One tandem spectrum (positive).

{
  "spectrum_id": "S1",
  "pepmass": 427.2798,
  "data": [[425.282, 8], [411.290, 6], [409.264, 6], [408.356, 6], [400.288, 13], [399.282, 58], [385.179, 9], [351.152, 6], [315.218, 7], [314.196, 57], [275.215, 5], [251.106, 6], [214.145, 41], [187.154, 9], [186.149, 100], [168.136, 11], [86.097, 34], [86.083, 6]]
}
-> Ion C22H39N2O6+, likely [M+H]+ of C22H38N2O6; structure open. A better scan would help confirm this. Retention 5.8 min.
Ranked candidates for C22H38N2O6 [M+H]+: Angolide, CCC(C)C1N=C(O)C(C(C)C)OC(=O)C(C(C)CC)N=C(O)C(C(C)C)OC1=O, p=15%; CC(C)C1OC(=O)C(C(C)C)N(C)C(=O)C(C(C)C)OC(=O)C(C(C)C)N(C)C1=O, p=15%; CCC(C)C1NC(=O)C(C(C)C)OC(=O)C(C(C)C)OC(=O)C(C(C)C)N(C)C1=O (in silico), p=3%; not listed, p=67%
Annotated peaks: 314.196 = C16H28NO5+ (loss of C6H11NO); 214.145 = C11H20NO3+; 186.149 = C10H20NO2+; 86.097 = C5H12N+
